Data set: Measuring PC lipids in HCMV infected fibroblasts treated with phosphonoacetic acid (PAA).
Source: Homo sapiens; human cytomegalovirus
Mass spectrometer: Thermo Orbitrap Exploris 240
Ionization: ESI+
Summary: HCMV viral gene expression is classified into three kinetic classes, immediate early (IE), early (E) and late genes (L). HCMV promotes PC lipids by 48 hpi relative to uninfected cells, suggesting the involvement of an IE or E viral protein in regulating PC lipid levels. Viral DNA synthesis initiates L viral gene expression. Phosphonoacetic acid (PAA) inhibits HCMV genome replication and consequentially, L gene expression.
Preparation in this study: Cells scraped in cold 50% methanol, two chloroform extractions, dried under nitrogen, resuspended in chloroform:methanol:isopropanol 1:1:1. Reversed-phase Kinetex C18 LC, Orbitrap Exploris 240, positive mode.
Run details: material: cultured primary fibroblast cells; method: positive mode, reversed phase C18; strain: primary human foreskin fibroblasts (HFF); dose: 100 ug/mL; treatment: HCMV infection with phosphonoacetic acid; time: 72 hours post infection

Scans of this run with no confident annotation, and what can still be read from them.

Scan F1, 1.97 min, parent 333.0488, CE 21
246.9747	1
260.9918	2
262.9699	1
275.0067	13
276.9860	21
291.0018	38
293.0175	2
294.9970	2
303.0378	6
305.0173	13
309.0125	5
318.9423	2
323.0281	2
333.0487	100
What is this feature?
Likely metal adduct ion.

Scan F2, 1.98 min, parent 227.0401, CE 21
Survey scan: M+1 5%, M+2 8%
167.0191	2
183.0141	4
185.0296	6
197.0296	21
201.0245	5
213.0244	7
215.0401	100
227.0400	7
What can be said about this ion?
Ranked ion formulas (unconfirmed): C7H15O4S2+ (93% of fragment height). Top candidate: [M+H]+ of C7H14O4S2. Under C7H15O4S2+: main product ions: 213.0244 C6H13O4S2+, 201.0245 C5H13O4S2+, 197.0296 C6H13O3S2+, 185.0296 C5H13O3S2+. Losses from the precursor: CH2O to 197.0296.

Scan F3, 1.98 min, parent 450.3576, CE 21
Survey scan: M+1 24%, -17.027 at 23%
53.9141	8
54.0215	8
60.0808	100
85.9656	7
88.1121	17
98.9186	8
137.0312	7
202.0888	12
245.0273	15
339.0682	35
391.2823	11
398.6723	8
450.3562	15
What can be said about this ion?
Best ion formula, uncertain: C27H48NO4+. A better scan would help confirm this.
Fragment ions: 60.0808 = C3H10N+; 88.1121 = C5H14N+; 450.3562 = C27H48NO4+ precursor

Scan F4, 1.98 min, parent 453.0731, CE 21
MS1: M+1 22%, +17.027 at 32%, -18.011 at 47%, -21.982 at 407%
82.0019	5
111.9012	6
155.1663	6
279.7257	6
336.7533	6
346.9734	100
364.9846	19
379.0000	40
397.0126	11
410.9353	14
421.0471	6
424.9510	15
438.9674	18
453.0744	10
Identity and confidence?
Likely inorganic or metal-containing ion.

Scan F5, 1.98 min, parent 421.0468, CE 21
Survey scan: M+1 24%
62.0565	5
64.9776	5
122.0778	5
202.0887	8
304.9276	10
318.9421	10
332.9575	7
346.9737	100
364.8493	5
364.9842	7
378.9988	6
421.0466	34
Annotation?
Likely inorganic or metal-containing ion.

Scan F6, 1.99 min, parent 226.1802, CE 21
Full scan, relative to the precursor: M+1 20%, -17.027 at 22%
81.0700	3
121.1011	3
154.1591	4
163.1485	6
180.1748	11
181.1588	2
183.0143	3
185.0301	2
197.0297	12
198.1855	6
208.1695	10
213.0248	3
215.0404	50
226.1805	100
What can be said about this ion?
Best ion formula, uncertain: C13H24NO2+. This spectrum alone may not be enough to confirm it.

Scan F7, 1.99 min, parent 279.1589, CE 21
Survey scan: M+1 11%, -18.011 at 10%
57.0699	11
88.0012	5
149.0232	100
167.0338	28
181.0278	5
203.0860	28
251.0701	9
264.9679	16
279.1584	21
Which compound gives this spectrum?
Tentatively MEHP, CCCCC(CC)COC(=O)c1ccccc1C(=O)O (C16H22O4, [M+H]+).
Candidates for C16H22O4 [M+H]+, with the chance of each: MEHP, CCCCC(CC)COC(=O)c1ccccc1C(=O)O: 64%; Octyl hydrogen phthalate, CCCCCCCCOC(=O)c1ccccc1C(=O)O: 4%; other: 32%
Fragment ions: 57.0699 = C4H9+; 149.0232 = C8H5O3+; 167.0338 = C8H7O4+; 279.1584 = C16H23O4+ precursor

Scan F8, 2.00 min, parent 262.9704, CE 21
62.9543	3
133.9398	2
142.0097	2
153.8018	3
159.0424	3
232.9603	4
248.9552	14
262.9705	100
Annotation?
Likely inorganic or metal-containing ion.

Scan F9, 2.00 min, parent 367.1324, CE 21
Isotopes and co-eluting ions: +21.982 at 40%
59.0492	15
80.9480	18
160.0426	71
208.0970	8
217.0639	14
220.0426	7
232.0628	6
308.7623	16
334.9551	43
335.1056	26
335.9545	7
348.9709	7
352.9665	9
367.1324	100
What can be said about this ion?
Ion C17H23N2O5S+, likely [M+H]+ of C17H22N2O5S; structure open.
Fragment ions: 59.0492 = C3H7O+; 160.0426 = C6H10NO2S+; 208.0970 = C11H14NO3+; 220.0426 = C11H10NO2S+; 335.1056 = C16H19N2O4S+ (CH4O lost); 367.1324 = C17H23N2O5S+ precursor

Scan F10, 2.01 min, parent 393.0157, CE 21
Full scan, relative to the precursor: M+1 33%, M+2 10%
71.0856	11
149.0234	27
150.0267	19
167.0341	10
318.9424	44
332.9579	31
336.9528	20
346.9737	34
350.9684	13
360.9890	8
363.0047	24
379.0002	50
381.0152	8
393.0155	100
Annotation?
Losses from the precursor: CH2O to 363.0047, C3H6 to 350.9684, C2H6O to 346.9737, C4H8 to 336.9528.

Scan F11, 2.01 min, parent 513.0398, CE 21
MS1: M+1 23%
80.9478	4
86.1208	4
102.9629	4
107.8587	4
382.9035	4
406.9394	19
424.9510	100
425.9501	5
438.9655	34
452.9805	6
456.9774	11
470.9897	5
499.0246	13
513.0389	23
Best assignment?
Likely inorganic or metal-containing ion.

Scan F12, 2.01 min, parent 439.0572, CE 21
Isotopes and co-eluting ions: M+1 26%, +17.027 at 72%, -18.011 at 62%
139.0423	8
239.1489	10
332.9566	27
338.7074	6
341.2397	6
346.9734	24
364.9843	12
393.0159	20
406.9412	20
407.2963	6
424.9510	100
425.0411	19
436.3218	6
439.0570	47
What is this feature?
Likely inorganic or metal-containing ion.

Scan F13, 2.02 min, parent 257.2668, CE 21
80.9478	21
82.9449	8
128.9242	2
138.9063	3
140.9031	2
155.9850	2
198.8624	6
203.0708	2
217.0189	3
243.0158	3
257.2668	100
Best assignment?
Likely inorganic or metal-containing ion.

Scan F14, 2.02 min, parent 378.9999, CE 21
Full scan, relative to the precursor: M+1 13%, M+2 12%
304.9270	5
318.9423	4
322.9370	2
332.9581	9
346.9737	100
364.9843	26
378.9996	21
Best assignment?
Likely inorganic or metal-containing ion.

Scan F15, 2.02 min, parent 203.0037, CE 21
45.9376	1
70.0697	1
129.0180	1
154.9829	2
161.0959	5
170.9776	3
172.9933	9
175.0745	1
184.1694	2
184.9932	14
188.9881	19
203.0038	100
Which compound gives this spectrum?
Ranked ion formulas (unconfirmed): C7H8ClN2OS+ (58% of fragment height); C6H8N2O2PS+ (64% of fragment height); C4H11O5S2+ (64% of fragment height). Top candidate: [M+H]+ of C7H7ClN2OS. Under C7H8ClN2OS+: assigned ions: 188.9881 C6H6ClN2OS+, 184.9932 C7H6ClN2S+, 172.9933 C6H6ClN2S+, 170.9776 C6H4ClN2S+. Losses from the precursor: H2O to 184.9932, CH2O to 172.9933, CH4O to 170.9776.

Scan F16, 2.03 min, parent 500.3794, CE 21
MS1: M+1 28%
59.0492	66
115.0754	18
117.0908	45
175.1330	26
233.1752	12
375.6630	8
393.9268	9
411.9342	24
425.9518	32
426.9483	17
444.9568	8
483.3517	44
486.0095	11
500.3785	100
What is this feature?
Tentatively PPG (8), CC(O)COC(C)COC(C)COC(C)COC(C)COC(C)COC(C)COC(C)CO (C24H50O9, [M+NH4]+). A better scan would help confirm this.
Candidates for C24H50O9 [M+NH4]+, with the chance of each: PPG (8), CC(O)COC(C)COC(C)COC(C)COC(C)COC(C)COC(C)COC(C)CO: 67%; CC(O)COC(C)COC(C)COC(C)COCC(C)OCC(C)OCC(C)OCC(C)O: 5%; other: 28%
Fragment ions: 59.0492 = C3H7O+; 115.0754 = C6H11O2+; 117.0908 = C6H13O2+; 175.1330 = C9H19O3+; 233.1752 = C12H25O4+; 483.3517 = C24H51O9+ (NH3 lost); 500.3785 = C24H54NO9+ precursor

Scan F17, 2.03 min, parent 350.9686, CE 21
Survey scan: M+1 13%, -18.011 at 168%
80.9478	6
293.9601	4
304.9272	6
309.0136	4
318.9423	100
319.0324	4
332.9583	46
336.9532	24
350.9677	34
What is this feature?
Likely inorganic or metal-containing ion.

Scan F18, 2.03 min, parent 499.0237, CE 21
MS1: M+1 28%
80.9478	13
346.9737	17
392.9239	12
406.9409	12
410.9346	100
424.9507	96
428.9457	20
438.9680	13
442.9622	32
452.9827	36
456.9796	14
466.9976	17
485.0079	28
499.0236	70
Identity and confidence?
Likely inorganic or metal-containing ion.

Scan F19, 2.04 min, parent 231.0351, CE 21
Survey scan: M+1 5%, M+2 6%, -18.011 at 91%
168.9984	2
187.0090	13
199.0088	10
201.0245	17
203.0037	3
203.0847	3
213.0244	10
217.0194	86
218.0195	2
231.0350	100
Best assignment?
Likely metal adduct ion.

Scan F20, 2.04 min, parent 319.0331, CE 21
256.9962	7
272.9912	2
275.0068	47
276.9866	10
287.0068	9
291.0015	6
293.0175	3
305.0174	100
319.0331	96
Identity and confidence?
Ranked ion formulas (unconfirmed): C8H15O11S+ (89% of fragment height). Under C8H15O11S+: peaks explained: 305.0174 C7H13O11S+, 291.0015 C6H11O11S+, 287.0068 C7H11O10S+, 276.9866 C5H9O11S+, 275.0068 C6H11O10S+, 256.9962 C6H9O9S+. Losses from the precursor: C3H6 to 276.9866.

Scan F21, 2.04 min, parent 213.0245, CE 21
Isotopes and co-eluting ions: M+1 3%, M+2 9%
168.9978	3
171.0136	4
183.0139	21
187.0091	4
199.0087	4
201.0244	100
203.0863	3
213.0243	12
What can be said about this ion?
Ranked ion formulas (unconfirmed): C6H13O4S2+ (79% of fragment height). Top candidate: [M+H]+ of C6H12O4S2. Under C6H13O4S2+: peaks explained: 199.0087 C5H11O4S2+, 183.0139 C5H11O3S2+, 171.0136 C4H11O3S2+. Losses from the precursor: CH2O to 183.0139.

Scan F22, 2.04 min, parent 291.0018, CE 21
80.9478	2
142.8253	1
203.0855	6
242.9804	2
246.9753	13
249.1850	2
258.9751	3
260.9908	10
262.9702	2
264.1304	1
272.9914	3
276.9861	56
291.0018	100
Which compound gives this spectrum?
Likely inorganic or metal-containing ion.

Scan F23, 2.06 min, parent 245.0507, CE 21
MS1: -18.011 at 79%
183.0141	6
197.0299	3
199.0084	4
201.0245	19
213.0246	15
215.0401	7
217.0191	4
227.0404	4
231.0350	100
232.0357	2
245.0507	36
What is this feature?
Ranked ion formulas (unconfirmed): C10H14ClN2OS+ (77% of fragment height); C9H14N2O2PS+ (96% of fragment height). Top candidate: [M+H]+ of C10H13ClN2OS. Under C10H14ClN2OS+: peaks explained: 231.0350 C9H12ClN2OS+, 227.0404 C10H12ClN2S+, 215.0401 C9H12ClN2S+, 213.0246 C9H10ClN2S+, 201.0245 C8H10ClN2S+, 199.0084 C8H8ClN2S+. Losses from the precursor: CH4O to 213.0246.

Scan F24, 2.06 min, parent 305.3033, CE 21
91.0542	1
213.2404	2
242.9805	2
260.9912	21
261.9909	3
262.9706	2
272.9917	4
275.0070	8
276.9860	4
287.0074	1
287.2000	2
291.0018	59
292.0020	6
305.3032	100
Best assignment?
Best ion formula, uncertain: C21H38N+. The selected precursor is its M+1 isotope peak. The spectrum may be mixed.

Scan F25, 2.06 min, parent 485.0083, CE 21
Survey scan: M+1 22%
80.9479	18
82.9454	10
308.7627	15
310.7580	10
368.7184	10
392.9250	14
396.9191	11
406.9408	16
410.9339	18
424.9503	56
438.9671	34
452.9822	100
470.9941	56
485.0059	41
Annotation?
Likely inorganic or metal-containing ion.

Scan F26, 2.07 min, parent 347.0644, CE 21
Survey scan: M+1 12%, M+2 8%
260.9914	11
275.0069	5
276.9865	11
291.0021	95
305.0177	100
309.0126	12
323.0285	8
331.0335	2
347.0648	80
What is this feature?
Ranked ion formulas (unconfirmed): C10H19O11S+ (76% of fragment height). Losses from the precursor: C3H6 to 305.0177, C4H8 to 291.0021.

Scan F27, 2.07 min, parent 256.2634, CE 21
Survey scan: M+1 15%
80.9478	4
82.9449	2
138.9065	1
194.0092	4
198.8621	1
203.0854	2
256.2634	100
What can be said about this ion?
Best ion formula, uncertain: C16H34NO+. This ion alone may not settle the call.

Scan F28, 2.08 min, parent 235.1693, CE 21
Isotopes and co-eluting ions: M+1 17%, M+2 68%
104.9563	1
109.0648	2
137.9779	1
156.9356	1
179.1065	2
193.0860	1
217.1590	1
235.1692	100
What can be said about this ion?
Ion C15H23O2+, likely [M+H]+ of C15H22O2; structure open.
Candidates for C15H22O2 [M+H]+, with the chance of each: CCCCCCCC(=O)Oc1ccc(C)cc1: 21%; Tetradymol, Cc1coc2c1CC1(C)C(C)CCCC1(O)C2: 3%; other: 76%
Fragment ions: 109.0648 = C7H9O+; 179.1065 = C11H15O2+ (C4H8 lost); 217.1590 = C15H21O+ (H2O lost); 235.1692 = C15H23O2+ precursor

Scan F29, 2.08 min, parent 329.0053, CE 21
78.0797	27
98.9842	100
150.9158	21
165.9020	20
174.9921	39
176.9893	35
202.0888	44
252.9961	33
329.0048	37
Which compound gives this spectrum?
Best ion formula, uncertain: C9H19Cl3O4P+. The selected precursor is its M+2 isotope peak.
